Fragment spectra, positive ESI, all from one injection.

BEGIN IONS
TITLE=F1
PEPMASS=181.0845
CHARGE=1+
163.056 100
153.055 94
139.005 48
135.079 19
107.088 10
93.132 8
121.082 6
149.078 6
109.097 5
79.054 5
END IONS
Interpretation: Tentative composition C10H13O3+. This scan alone may not settle the call. Much of the strong signal is not assigned to this ion. Elutes at 11.2 min.

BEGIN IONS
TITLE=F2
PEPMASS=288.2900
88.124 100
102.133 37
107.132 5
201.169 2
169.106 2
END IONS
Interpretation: Tentative composition C17H38NO2+. This scan alone may not settle the call. Much of the strong signal is not assigned to this ion. Elutes at 11.2 min.

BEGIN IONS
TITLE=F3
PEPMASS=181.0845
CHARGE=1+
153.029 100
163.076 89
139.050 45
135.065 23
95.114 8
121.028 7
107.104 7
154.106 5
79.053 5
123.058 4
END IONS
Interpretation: Tentative composition C10H13O3+. This scan alone may not settle the call. Much of the strong signal is not assigned to this ion. Elutes at 11.2 min.

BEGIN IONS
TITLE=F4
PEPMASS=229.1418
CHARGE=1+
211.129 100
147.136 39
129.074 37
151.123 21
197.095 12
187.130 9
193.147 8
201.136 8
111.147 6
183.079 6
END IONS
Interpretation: Tentative composition C12H21O4+. This scan alone may not settle the call. Much of the strong signal is not assigned to this ion. Elutes at 10.9 min.

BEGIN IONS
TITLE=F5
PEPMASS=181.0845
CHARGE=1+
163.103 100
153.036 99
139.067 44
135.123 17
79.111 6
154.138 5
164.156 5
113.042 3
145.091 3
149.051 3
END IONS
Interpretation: Tentative composition C10H13O3+. This scan alone may not settle the call. Much of the strong signal is not assigned to this ion. Elutes at 11.2 min.

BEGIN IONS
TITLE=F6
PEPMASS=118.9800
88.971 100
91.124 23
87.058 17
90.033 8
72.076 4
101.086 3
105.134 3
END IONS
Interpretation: Reads as inorganic or metal-containing ion. This scan alone may not settle the call. (p = 0.78). Elutes at 10.9 min.

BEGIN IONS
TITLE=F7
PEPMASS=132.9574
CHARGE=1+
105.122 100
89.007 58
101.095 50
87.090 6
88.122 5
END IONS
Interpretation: Reads as inorganic or metal-containing ion. This scan alone may not settle the call. (p = 0.63). Elutes at 10.9 min.

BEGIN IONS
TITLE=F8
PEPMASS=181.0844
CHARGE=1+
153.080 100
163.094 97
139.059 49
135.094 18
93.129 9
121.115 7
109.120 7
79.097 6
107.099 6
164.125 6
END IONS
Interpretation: Tentative composition C10H13O3+. This scan alone may not settle the call. Much of the strong signal is not assigned to this ion. Elutes at 11.2 min.

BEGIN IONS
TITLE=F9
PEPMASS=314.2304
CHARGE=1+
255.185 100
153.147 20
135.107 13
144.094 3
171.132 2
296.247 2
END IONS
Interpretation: Tentative composition C17H32NO4+. This scan alone may not settle the call. (p = 0.71). Elutes at 10.9 min.

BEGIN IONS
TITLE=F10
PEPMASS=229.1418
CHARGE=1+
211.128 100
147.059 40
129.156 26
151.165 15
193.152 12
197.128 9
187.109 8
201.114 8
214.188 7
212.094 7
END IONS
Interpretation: Tentative composition C12H21O4+. This scan alone may not settle the call. Elutes at 10.9 min.

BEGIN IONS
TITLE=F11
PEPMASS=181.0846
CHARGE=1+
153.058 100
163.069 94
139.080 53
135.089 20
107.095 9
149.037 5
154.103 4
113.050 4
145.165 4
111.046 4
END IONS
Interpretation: Tentative composition C10H13O3+. This scan alone may not settle the call. Much of the strong signal is not assigned to this ion. Elutes at 11.2 min.

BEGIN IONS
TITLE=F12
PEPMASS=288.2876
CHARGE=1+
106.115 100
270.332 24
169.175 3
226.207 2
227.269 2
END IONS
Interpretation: Tentative composition C17H38NO2+. This scan alone may not settle the call. Much of the strong signal is not assigned to this ion. Elutes at 11.0 min.

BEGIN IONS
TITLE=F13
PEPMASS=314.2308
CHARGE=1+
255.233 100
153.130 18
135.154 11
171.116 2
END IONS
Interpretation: Tentative composition C17H32NO4+. This scan alone may not settle the call. (p = 0.73). Elutes at 10.9 min.
Peak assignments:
- m/z 255.233 C16H31O2+ (CHNO2 lost)

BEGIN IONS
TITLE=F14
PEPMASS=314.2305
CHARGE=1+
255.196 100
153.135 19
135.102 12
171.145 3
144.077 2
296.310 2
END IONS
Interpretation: Tentative composition C17H32NO4+. This scan alone may not settle the call. (p = 0.72). Elutes at 10.9 min.
Peak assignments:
- m/z 135.102 C6H15O3+
- m/z 255.196 C15H27O3+ (C2H5NO lost)

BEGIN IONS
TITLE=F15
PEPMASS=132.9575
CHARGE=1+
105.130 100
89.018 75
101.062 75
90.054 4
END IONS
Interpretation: Reads as inorganic or metal-containing ion. This scan alone may not settle the call. (p = 0.67). Elutes at 10.8 min.

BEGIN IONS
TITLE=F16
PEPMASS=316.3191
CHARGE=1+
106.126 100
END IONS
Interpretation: Tentative composition C19H42NO2+. This scan alone may not settle the call. Much of the strong signal is not assigned to this ion. Elutes at 11.2 min.

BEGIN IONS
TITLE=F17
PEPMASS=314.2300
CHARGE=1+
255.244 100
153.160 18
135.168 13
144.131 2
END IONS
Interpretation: Tentative composition C17H32NO4+. This scan alone may not settle the call. Much of the strong signal is not assigned to this ion. Elutes at 10.8 min.

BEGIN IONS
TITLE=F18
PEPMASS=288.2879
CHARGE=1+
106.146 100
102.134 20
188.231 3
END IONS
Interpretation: Tentative composition C17H38NO2+. This scan alone may not settle the call. Much of the strong signal is not assigned to this ion. Elutes at 11.3 min.

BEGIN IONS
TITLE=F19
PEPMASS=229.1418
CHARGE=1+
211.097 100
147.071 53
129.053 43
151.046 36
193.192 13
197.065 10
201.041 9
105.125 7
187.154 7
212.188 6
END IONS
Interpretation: Tentative composition C12H21O4+. This scan alone may not settle the call. Much of the strong signal is not assigned to this ion. Elutes at 10.9 min.

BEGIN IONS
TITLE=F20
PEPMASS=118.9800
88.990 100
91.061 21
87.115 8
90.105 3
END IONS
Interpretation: Reads as inorganic or metal-containing ion. This scan alone may not settle the call. (p = 0.78). Elutes at 10.8 min.

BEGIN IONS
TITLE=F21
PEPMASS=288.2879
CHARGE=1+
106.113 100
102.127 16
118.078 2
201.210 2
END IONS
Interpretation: Tentative composition C17H38NO2+. This scan alone may not settle the call. Much of the strong signal is not assigned to this ion. Elutes at 11.2 min.

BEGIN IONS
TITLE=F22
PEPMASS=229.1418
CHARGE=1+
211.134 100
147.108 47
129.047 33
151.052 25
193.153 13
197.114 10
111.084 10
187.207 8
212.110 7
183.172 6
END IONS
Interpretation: Ion formula C12H21O4+; adduct and structure open. This scan alone may not settle the call. Much of the strong signal is not assigned to this ion. Elutes at 10.9 min.

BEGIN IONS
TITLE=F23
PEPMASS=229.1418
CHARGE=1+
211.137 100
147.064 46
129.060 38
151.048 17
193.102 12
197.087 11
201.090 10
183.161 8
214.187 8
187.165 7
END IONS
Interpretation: Tentative composition C12H21O4+. This scan alone may not settle the call. Much of the strong signal is not assigned to this ion. Elutes at 10.9 min.

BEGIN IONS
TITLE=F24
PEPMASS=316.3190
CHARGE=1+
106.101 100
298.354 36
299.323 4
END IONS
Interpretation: Tentative composition C19H42NO2+. This scan alone may not settle the call. Much of the strong signal is not assigned to this ion. Elutes at 11.2 min.

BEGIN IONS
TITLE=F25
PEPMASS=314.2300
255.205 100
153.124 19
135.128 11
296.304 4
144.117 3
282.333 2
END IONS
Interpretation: Tentative composition C17H32NO4+. This scan alone may not settle the call. Much of the strong signal is not assigned to this ion. Elutes at 10.9 min.

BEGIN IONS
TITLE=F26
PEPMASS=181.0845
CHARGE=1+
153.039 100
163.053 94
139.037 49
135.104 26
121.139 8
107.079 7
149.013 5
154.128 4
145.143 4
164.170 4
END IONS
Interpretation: Tentative composition C10H13O3+. This scan alone may not settle the call. Much of the strong signal is not assigned to this ion. Elutes at 11.2 min.

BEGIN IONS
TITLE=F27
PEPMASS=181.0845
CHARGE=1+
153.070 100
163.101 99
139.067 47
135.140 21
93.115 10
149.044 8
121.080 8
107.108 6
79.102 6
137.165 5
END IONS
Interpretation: Tentative composition C10H13O3+. This scan alone may not settle the call. Much of the strong signal is not assigned to this ion. Elutes at 11.1 min.

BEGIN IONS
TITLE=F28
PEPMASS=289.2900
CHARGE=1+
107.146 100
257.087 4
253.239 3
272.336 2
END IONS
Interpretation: Tentative composition C17H38NO2+. The selected precursor is its M+1 isotope peak. Elutes at 11.1 min.

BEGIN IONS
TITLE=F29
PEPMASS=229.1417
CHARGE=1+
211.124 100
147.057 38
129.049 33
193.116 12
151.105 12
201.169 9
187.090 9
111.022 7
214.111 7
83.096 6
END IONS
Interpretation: Tentative composition C12H21O4+. This scan alone may not settle the call. Much of the strong signal is not assigned to this ion. Elutes at 11.0 min.

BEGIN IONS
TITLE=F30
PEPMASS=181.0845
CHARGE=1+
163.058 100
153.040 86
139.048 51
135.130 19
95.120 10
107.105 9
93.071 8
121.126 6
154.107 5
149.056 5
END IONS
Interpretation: Tentative composition C10H13O3+. This scan alone may not settle the call. Much of the strong signal is not assigned to this ion. Elutes at 11.2 min.

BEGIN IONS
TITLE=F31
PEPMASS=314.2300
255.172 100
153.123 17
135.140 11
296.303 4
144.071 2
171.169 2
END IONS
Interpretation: Tentative composition C17H32NO4+. This scan alone may not settle the call. Much of the strong signal is not assigned to this ion. Elutes at 10.9 min.

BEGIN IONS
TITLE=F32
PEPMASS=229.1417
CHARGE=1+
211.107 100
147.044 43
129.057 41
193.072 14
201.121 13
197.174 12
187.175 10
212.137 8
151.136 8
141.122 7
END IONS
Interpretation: Tentative composition C12H21O4+. This scan alone may not settle the call. Much of the strong signal is not assigned to this ion. Elutes at 11.0 min.

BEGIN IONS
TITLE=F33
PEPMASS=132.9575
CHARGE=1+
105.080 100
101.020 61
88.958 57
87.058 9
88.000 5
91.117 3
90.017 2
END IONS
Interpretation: Reads as inorganic or metal-containing ion. This scan alone may not settle the call. (p = 0.66). Elutes at 10.8 min.

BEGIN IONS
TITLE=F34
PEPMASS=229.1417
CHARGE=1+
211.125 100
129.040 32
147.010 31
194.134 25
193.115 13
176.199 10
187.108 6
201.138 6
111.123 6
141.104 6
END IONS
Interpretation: Tentative composition C12H21O4+. This scan alone may not settle the call. Much of the strong signal is not assigned to this ion. Elutes at 11.1 min.

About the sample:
Sample origin: Homo sapiens
Mass spectrometer: LTQ Orbitrap Velos (Thermo Scientific)
Material: maternal plasma
Data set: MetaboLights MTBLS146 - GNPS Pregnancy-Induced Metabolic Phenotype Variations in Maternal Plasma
Tags: Homo sapiens
MassIVE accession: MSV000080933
